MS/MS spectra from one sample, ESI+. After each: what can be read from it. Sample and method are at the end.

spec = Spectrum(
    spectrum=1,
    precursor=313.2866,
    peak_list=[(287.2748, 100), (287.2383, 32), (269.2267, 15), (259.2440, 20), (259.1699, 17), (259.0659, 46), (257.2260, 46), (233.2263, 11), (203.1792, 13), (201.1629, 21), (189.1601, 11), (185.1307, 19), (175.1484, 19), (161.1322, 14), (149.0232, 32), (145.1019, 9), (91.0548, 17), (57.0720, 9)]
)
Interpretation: By mass alone: 91.0548 C7H7+. Elutes at 10.5 min.

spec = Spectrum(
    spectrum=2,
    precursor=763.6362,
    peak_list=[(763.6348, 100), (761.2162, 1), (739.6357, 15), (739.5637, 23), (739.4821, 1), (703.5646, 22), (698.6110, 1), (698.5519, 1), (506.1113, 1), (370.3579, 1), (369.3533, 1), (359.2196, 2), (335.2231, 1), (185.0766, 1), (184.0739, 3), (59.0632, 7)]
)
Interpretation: Best ion formula, uncertain: C49H83N2O4+. This ion alone may not settle the call. Elutes at 8.5 min.

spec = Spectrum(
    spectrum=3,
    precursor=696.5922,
    peak_list=[(696.5955, 57, "precursor"), (679.5656, 3), (661.6159, 21), (581.5441, 22), (579.5397, 3), (397.3669, 5), (369.3527, 100, "C27H45+"), (367.3387, 59, "C27H43+"), (339.2943, 4), (311.2230, 15, "C18H31O4+"), (293.2117, 8, "C18H29O3+"), (257.2299, 3), (243.2116, 3), (175.1478, 2), (161.1325, 2), (147.1155, 5)]
)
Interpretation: C45H78NO4+; most likely C45H74O4 as [M+NH4]+. No structure assigned. Likely class: Steroids and steroid derivatives. Confidence 0.89. Elutes at 9.3 min.

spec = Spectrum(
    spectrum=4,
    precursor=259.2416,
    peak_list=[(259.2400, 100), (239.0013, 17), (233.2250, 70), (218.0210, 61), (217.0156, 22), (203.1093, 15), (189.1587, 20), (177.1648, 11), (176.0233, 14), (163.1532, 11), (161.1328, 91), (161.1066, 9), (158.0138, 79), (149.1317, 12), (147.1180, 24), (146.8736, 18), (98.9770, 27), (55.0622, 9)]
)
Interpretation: Best ion formula, uncertain: C19H31+. This scan alone may not settle the call. Elutes at 10.7 min.

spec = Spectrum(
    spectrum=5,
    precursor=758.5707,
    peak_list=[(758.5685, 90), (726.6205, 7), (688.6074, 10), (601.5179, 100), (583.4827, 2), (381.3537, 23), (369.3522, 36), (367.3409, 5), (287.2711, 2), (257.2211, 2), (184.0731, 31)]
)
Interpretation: C42H81NO8P+; most likely C42H80NO8P as [M+H]+. No structure assigned. Elutes at 10.4 min.

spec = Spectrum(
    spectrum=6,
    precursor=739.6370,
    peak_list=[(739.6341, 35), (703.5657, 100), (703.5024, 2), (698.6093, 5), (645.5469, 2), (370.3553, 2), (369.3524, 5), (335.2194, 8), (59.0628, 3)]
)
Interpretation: Best ion formula, uncertain: C47H83N2O4+. This ion alone may not settle the call. Much of the strong signal is not assigned to this ion. Elutes at 8.5 min.

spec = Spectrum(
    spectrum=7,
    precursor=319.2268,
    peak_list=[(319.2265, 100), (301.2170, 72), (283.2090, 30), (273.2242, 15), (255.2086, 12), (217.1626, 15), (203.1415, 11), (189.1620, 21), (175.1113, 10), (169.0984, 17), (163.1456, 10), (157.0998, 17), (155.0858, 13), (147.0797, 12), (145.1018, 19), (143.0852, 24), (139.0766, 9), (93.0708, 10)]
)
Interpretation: Composition C20H31O3+; not identified further. Elutes at 8.5 min.

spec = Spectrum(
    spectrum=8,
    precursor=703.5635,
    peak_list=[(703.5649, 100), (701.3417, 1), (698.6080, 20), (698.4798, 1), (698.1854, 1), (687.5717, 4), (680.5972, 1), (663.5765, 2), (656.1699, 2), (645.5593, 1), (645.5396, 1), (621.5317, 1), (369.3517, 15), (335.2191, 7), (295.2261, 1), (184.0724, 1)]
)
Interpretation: Best ion formula, uncertain: C45H76NaO4+. Elutes at 8.5 min.

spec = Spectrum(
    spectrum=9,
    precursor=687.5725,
    peak_list=[(687.5734, 100, "precursor"), (669.5598, 5, "C47H73O2+"), (663.5718, 40), (663.4572, 9), (607.3941, 3), (551.3372, 3), (495.2658, 4), (469.3462, 3), (369.3525, 72, "C27H45+"), (367.3371, 2), (319.2290, 20, "C20H31O3+"), (301.2186, 5, "C20H29O2+"), (283.2068, 2), (243.2131, 2), (203.1793, 2), (189.1640, 2), (161.1318, 4), (147.1159, 3)]
)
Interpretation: C47H75O3+; most likely C47H74O3 as [M+H]+. No structure assigned. Likely class: Steroids and steroid derivatives. Confidence 0.75. Elutes at 8.5 min.

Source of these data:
Organism: Mus musculus
Material: plasma
Method: QTOF positive mode
Time: 10.5 months of age
Treatment: western diet (maternal)
Dataset: Metabolomics Workbench ST000779 - GNPS - Lipidomics pilot project for mice exposure to bisphenol A and high fat diets
Repository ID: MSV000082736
